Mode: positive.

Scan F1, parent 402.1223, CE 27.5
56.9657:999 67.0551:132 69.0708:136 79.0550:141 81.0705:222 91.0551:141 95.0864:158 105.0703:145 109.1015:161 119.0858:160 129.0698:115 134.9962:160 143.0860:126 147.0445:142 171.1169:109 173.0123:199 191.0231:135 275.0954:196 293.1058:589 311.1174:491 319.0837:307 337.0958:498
Small ions: 171.1169 C13H15+, 143.0860 C11H11+, 129.0698 C10H9+, 119.0858 C9H11+, 109.1015 C8H13+, 105.0703 C8H9+, 81.0705 C6H9+. No confident formula. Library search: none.

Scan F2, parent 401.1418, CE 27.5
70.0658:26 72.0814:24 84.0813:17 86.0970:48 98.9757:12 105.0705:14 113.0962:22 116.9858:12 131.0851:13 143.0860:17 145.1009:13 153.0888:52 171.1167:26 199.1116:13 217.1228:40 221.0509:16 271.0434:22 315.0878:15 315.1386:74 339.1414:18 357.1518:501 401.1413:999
Neutral losses: CO2 to 357.1518. Small ions: 171.1167 C13H15+, 86.0970 C5H12N+. No confident formula. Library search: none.

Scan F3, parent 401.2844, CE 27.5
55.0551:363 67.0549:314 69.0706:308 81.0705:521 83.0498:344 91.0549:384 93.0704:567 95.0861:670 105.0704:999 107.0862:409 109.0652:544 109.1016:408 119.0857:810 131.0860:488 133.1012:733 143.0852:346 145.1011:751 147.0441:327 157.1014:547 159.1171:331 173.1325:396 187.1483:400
Candidate ion formulas, none certain: C29H37O+ 0.69. Assuming C29H37O+: main product ions: 187.1483 C14H19+, 173.1325 C13H17+, 159.1171 C12H15+, 157.1014 C12H13+, 145.1011 C11H13+, 143.0852 C11H11+, 133.1012 C10H13+, 131.0860 C10H11+, 119.0857 C9H11+, 109.1016 C8H13+, 109.0652 C7H9O+, 107.0862 C8H11+, 105.0704 C8H9+, 95.0861 C7H11+, 93.0704 C7H9+, 91.0549 C7H7+, 83.0498 C5H7O+, 81.0705 C6H9+, 69.0706 C5H9+, 67.0549 C5H7+, 55.0551 C4H7+. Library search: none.

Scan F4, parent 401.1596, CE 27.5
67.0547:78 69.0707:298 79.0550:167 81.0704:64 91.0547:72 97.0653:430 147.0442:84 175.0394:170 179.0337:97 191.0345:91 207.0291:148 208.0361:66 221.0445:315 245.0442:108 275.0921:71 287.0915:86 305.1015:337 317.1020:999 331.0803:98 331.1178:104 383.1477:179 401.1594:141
Small ions: 97.0653 C6H9O+, 91.0547 C7H7+, 81.0704 C6H9+, 67.0547 C5H7+. No confident formula. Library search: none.

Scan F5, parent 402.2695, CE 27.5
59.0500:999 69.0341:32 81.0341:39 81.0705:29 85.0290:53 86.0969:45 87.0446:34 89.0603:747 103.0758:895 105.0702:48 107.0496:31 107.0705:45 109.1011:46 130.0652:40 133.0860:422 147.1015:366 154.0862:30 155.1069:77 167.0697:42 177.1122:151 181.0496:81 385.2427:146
[M+NH4]+ of C17H36O9; best candidate, uncertain: COCCOCCOCCOCCOCCOCCOCCOCCO.
Chance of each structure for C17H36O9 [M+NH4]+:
COCCOCCOCCOCCOCCOCCOCCOCCO (0.68)
not listed (0.32)
Annotated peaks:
m/z 59.0500 C3H7O+
m/z 85.0290 C4H5O2+
m/z 89.0603 C4H9O2+
m/z 103.0758 C5H11O2+
m/z 105.0702 C8H9+
m/z 107.0705 C4H11O3+
m/z 109.1011 C8H13+
m/z 133.0860 C6H13O3+
m/z 147.1015 C7H15O3+
m/z 155.1069 C9H15O2+
m/z 167.0697 C9H11O3+
m/z 177.1122 C8H17O4+
m/z 181.0496 C9H9O4+

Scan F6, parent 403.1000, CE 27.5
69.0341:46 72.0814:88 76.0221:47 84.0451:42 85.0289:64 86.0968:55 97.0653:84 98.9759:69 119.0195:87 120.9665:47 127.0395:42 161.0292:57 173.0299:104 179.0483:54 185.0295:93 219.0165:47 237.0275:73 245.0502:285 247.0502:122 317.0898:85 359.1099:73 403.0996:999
Neutral losses: CO2 to 359.1099. Small ions: 127.0395 C6H7O3+, 97.0653 C6H9O+, 86.0968 C5H12N+, 85.0289 C4H5O2+, 72.0814 C4H10N+, 69.0341 C4H5O+. Possible markers: 86.0968 (leucine or isoleucine immonium). No confident formula. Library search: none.

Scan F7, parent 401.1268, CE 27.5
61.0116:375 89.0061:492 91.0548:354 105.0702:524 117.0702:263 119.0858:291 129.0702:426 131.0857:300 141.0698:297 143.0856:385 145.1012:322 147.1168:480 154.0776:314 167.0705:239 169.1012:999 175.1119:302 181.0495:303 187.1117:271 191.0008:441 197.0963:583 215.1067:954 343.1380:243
Small ions: 169.1012 C13H13+, 147.1168 C11H15+, 145.1012 C11H13+, 143.0856 C11H11+, 141.0698 C11H9+, 131.0857 C10H11+, 129.0702 C10H9+, 119.0858 C9H11+, 117.0702 C9H9+, 105.0702 C8H9+, 91.0548 C7H7+. Possible markers: 91.0548 (benzyl or tropylium). No confident formula. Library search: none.

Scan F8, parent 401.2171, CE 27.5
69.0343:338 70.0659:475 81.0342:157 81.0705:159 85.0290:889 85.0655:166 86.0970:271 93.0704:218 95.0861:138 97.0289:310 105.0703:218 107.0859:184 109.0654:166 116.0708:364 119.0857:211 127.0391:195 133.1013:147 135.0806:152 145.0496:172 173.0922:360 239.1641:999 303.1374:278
Neutral losses: C6H10O5 to 239.1641. Small ions: 173.0922 C7H13N2O3+, 145.0496 C6H9O4+, 135.0806 C9H11O+, 133.1013 C10H13+, 127.0391 C6H7O3+, 119.0857 C9H11+, 116.0708 C5H10NO2+, 109.0654 C7H9O+, 107.0859 C8H11+, 105.0703 C8H9+, 97.0289 C5H5O2+, 95.0861 C7H11+, 93.0704 C7H9+, 86.0970 C5H12N+, 85.0290 C4H5O2+, 81.0705 C6H9+, 81.0342 C5H5O+. Possible markers: 86.0970 (leucine or isoleucine immonium). No confident formula. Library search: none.

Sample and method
Study organism: Taraxacum mongolicum
Mass spectrometer: Q Exactive
Dataset: Reference metabolome of Taraxacum mongolicum, several tissues, redundant spectra removed
